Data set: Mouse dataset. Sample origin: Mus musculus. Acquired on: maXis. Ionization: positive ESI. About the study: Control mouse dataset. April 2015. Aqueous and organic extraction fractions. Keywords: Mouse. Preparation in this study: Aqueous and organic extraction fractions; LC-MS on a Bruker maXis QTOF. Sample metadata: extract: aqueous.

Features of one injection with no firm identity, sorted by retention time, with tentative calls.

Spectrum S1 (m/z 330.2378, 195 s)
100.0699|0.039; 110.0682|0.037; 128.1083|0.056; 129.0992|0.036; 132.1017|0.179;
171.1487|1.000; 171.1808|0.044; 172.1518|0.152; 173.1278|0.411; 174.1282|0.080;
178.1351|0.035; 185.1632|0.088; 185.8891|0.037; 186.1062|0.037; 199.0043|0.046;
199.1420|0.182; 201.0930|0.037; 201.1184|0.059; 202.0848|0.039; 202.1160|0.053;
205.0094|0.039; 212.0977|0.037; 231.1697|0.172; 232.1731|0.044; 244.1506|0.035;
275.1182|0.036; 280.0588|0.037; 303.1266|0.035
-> Ion C16H32N3O4+, likely [M+H]+ of C16H31N3O4; structure open. (p = 0.86).
Fragment ions: 132.1017 C6H14NO2+; 171.1487 C9H19N2O+; 173.1278 C8H17N2O2+; 185.1632 C10H21N2O+; 199.1420 C10H19N2O2+; 231.1697 C11H23N2O3+ (C5H9NO lost)
Possible structures for C16H31N3O4 [M+H]+ (probability): Val-Val-Ile, CCC(C)C(NC(=O)C(NC(=O)C(N)C(C)C)C(C)C)C(=O)O: 40%; COC(=O)C(NC(=O)C(NC(=O)C(N)C(C)C)C(C)C)C(C)C: 6%; not listed: 54%

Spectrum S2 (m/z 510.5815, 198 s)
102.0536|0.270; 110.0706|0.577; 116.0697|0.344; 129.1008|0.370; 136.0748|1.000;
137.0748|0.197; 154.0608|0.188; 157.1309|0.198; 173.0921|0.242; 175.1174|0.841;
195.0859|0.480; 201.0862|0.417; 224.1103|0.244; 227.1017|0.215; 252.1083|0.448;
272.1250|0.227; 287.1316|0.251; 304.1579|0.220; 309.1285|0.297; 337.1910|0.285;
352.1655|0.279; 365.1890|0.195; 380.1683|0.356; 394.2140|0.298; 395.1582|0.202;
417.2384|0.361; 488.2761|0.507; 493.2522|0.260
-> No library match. No formula scored well. Small ions: 116.0697 C5H10NO2+, 110.0706 C5H8N3+, 102.0536 C4H8NO2+. Possible markers: 110.0706 (histidine immonium).

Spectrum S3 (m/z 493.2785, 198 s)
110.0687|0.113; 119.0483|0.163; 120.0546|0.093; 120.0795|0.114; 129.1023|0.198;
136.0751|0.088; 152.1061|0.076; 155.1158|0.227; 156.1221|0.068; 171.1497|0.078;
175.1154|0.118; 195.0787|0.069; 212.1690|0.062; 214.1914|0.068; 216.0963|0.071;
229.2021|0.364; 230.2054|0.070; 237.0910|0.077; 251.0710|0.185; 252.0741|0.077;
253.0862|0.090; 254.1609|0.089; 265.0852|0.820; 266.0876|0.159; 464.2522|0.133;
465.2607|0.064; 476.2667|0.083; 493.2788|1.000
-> Ion C28H37N4O4+, likely [M+H]+ of C28H36N4O4; structure open. This scan alone may not settle the call. (p = 0.87).
Fragment ions: 119.0483 C8H7O+; 120.0546 C6H6N3+; 120.0795 C8H10N+; 136.0751 C8H10NO+; 152.1061 C9H14NO+; 195.0787 C14H11O+; 216.0963 C8H14N3O4+; 229.2021 C11H25N4O+; 237.0910 C16H13O2+; 253.0862 C19H11N+•; 254.1609 C13H22N2O3+•; 265.0852 C17H13O3+; 464.2522 C27H34N3O4+ (CH3N lost); 493.2788 C28H37N4O4+ precursor
Possible structures for C28H36N4O4 [M+H]+ (probability): O=C1C2c3cc(ccc3OC2c2ccc(O)cc2)C2CC(O)=NCCCN1CCCCNCCCN2: 22%; O=C1CC2NCCCNCCCCN(CCCN1)C(=O)C=Cc1ccc(O)c(c1)Oc1ccc2cc1: 12%; O=C1CC2NCCCNCCCCN(CCCN1)C(=O)C1c3c(cccc32)OC1c1ccc(O)cc1: 12%; not listed: 54%

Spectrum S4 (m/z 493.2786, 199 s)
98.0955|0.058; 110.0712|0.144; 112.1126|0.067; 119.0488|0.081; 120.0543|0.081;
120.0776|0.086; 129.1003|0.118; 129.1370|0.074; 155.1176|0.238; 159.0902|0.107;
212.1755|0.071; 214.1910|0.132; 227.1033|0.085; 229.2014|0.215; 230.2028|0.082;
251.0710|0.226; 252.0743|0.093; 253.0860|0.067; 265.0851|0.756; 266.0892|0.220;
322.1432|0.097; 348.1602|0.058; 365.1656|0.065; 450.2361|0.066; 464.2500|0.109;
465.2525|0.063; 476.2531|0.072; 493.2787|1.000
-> [M+H]+ of C28H36N4O4; a weak lead is O=C1CC2NCCCNCCCCN(CCCN1)C(=O)C1c3c(cccc32)OC1c1ccc(O)cc1 or something close to it. (p = 0.51).
Fragment ions: 98.0955 C6H12N+; 110.0712 C5H8N3+; 119.0488 C8H7O+; 120.0543 C6H6N3+; 129.1370 C7H17N2+; 155.1176 C8H15N2O+; 159.0902 C10H11N2+; 212.1755 C11H22N3O+; 214.1910 C11H24N3O+; 227.1033 C13H13N3O+•; 229.2014 C11H25N4O+; 253.0860 C16H13O3+; 265.0851 C17H13O3+; 322.1432 C20H20NO3+; 450.2361 C26H32N3O4+ (C2H5N lost); 464.2500 C27H34N3O4+ (CH3N lost); 476.2531 C28H34N3O4+ (NH3 lost); 493.2787 C28H37N4O4+ precursor
Possible structures for C28H36N4O4 [M+H]+ (probability): O=C1C2c3cc(ccc3OC2c2ccc(O)cc2)C2CC(O)=NCCCN1CCCCNCCCN2: 27%; O=C1CC2NCCCNCCCCN(CCCN1)C(=O)C=Cc1ccc(O)c(c1)Oc1ccc2cc1: 15%; O=C1CC2NCCCNCCCCN(CCCN1)C(=O)C1c3c(cccc32)OC1c1ccc(O)cc1: 14%; not listed: 44%

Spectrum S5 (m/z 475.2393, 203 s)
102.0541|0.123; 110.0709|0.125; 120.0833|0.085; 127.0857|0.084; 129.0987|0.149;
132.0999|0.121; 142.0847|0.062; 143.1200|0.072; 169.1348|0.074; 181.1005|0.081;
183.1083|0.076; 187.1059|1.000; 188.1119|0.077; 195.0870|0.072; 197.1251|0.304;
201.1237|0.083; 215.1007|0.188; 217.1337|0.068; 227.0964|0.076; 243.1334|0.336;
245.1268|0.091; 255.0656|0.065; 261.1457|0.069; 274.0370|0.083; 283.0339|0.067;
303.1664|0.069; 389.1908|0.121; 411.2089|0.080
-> Ion formula probably C20H35N4O9+. (p = 0.52).
Fragment ions: 102.0541 C4H8NO2+; 110.0709 C5H8N3+; 127.0857 C6H11N2O+; 142.0847 C7H12NO2+; 181.1005 C14H13+; 183.1083 C4H15N4O4+; 187.1059 C8H15N2O3+; 195.0870 C8H11N4O2+; 215.1007 C9H15N2O4+; 217.1337 C13H17N2O+; 227.0964 C5H15N4O6+; 243.1334 C11H19N2O4+; 245.1268 C14H17N2O2+; 389.1908 C17H29N2O8+ (C3H6N2O lost)

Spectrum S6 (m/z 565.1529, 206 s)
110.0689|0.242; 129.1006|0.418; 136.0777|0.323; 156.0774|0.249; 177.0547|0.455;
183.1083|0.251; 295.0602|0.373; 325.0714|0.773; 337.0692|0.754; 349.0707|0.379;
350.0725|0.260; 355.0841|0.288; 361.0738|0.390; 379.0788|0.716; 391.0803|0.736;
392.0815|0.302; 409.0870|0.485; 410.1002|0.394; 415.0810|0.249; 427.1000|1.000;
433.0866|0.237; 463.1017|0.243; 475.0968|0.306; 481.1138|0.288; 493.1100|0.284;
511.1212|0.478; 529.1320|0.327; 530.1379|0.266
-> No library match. No formula scored well. Losses from the precursor: 2 H2O to 529.1320, 3 H2O to 511.1212.

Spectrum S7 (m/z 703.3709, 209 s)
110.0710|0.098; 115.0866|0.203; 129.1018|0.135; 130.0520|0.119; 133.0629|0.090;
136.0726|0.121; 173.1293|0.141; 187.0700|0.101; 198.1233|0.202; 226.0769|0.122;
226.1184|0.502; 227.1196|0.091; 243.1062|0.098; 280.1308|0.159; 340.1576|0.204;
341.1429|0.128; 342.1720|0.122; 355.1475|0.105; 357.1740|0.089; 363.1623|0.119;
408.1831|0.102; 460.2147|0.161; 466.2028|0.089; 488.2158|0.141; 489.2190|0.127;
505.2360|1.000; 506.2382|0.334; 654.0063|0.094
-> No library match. No formula scored well. Small ions: 115.0866 C5H11N2O+.

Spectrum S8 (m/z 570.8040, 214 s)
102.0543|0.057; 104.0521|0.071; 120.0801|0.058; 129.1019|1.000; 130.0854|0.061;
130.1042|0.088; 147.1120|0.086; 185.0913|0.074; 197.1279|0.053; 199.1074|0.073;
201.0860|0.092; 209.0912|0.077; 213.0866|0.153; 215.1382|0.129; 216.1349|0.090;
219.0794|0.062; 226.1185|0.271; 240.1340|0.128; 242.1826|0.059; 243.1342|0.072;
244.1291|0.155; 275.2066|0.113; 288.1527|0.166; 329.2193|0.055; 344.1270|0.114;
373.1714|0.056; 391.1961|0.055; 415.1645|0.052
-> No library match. No formula scored well. Small ions: 147.1120 C6H15N2O2+, 120.0801 C8H10N+, 102.0543 C4H8NO2+.
